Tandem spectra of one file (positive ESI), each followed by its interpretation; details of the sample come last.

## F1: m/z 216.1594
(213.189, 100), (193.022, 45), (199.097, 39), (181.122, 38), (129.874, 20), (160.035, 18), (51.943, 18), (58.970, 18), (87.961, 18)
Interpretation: Ion formula probably C11H22NO3+. A better scan would help confirm this. Much of the strong signal is not assigned to this ion. The spectrum may be mixed. Eluted at 6.7 min. Energy setting: 30.

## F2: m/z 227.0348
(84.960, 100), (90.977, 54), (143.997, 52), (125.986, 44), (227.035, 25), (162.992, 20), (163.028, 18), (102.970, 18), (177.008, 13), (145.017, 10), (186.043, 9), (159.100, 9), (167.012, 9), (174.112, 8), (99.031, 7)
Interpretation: Reads as inorganic or metal-containing ion. The spectrum may be mixed. Eluted at 6.8 min. Energy setting: 30.

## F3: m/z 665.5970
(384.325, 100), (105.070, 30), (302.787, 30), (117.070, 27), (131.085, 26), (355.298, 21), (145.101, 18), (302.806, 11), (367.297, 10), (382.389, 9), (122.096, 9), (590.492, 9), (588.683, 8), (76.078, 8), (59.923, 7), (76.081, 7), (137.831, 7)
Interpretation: No confident match or formula. Eluted at 6.8 min. Energy setting: 30.

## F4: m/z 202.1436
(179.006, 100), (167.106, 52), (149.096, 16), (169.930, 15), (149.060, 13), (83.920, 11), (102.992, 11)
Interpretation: Ion formula probably C10H20NO3+. The call may need more than this one scan. The spectrum may be mixed. Eluted at 6.8 min. Energy setting: 30.

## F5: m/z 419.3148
(149.023, 100) [C8H5O3+], (71.086, 82) [C5H11+], (85.102, 62) [C6H13+], (302.798, 45), (57.071, 36) [C4H9+], (97.030, 17), (168.198, 15), (406.243, 15), (365.870, 14), (129.130, 13), (218.933, 13), (76.048, 13), (210.823, 12)
Interpretation: C26H43O4+; most likely C26H42O4 as [M+H]+. No structure assigned. Likely class: Benzene and substituted derivatives. A better scan would help confirm this. Eluted at 6.8 min. Energy setting: 30.
Structure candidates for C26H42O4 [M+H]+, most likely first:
- Maxacalcitol, C=C1C(=CC=C2CCCC3(C)C2CCC3C(C)OCCC(C)(C)O)CC(O)CC1O, p=30%
- Octyl decyl phthalate, CCCCCCCCCCOC(=O)c1ccccc1C(=O)OCCCCCCCC, p=8%
- Diisononyl phthalate, CC(C)CCCCCCOC(=O)c1ccccc1C(=O)OCCCCCCC(C)C, p=7%
- Dinonyl phthalate, CCCCCCCCCOC(=O)c1ccccc1C(=O)OCCCCCCCCC, p=3%
- not listed, p=52%

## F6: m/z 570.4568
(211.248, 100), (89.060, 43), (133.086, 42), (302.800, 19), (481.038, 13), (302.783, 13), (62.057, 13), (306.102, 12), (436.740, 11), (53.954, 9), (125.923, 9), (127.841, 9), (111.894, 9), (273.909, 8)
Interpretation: Composition C29H64NO9+; not identified further. A better scan would help confirm this. Much of the strong signal is not assigned to this ion. Eluted at 6.9 min. Energy setting: 30.

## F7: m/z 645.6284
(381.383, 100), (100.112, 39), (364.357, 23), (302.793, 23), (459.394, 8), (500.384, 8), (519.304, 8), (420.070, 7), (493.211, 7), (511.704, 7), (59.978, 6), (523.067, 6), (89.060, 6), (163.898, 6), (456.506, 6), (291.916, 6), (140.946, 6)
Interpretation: No annotation. Eluted at 6.9 min. Energy setting: 30.

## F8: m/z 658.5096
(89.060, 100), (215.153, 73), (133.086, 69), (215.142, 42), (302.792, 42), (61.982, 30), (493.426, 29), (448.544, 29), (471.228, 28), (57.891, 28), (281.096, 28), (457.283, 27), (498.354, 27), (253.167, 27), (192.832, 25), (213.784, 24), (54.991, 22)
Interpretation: Ion formula probably C33H72NO11+. A better scan would help confirm this. Eluted at 6.9 min. Energy setting: 30.

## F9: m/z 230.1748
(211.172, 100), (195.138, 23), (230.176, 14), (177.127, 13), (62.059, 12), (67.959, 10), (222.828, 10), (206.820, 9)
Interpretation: Ion formula probably C12H24NO3+. Much of the strong signal is not assigned to this ion. The spectrum may be mixed. Eluted at 6.9 min. Energy setting: 30.

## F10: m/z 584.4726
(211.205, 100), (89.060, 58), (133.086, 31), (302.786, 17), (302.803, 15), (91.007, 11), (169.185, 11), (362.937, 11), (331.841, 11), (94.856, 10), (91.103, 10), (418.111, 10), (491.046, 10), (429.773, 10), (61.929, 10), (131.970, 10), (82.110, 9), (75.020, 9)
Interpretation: C30H66NO9+; most likely C30H62O9 as [M+NH4]+. No structure assigned. Eluted at 6.9 min. Energy setting: 30.

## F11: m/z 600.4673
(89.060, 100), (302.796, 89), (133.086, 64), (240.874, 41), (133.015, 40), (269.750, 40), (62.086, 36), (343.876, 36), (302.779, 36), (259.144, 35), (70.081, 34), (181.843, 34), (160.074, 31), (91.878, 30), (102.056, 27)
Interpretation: Composition C30H66NO10+; not identified further. Much of the strong signal is not assigned to this ion. Eluted at 6.9 min. Energy setting: 30.

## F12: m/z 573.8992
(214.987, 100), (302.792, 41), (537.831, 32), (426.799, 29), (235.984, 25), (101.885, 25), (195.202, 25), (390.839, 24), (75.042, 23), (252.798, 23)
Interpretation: Reads as inorganic or metal-containing ion. Eluted at 6.9 min. Energy setting: 30.

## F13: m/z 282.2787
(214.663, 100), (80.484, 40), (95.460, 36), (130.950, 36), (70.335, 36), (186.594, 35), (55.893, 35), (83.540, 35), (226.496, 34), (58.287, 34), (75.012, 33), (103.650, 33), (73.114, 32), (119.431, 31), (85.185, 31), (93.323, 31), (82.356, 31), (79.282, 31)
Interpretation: Ion formula probably C18H36NO+. Much of the strong signal is not assigned to this ion. Eluted at 7.0 min. Energy setting: 30.

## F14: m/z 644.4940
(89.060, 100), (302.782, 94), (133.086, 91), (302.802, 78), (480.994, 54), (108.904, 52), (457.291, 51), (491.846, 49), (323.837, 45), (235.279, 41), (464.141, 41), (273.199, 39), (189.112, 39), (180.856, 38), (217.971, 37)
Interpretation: Ion formula probably C32H70NO11+. A better scan would help confirm this. Much of the strong signal is not assigned to this ion. Eluted at 7.0 min. Energy setting: 30.

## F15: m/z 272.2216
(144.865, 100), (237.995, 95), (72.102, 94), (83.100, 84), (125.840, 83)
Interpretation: Ion formula probably C15H30NO3+. Much of the strong signal is not assigned to this ion. Eluted at 7.0 min. Energy setting: 30.

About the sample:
Acquired on: Thermo Q Exactive HF-X Orbitrap
Run details: method: data-dependent MS2, positive mode; run type: pooled QC; material: Hep3B Cells; chromatography: Reversed phase; Thermo Accucore C30 (150 x 2.1mm,2.6um)
Dataset: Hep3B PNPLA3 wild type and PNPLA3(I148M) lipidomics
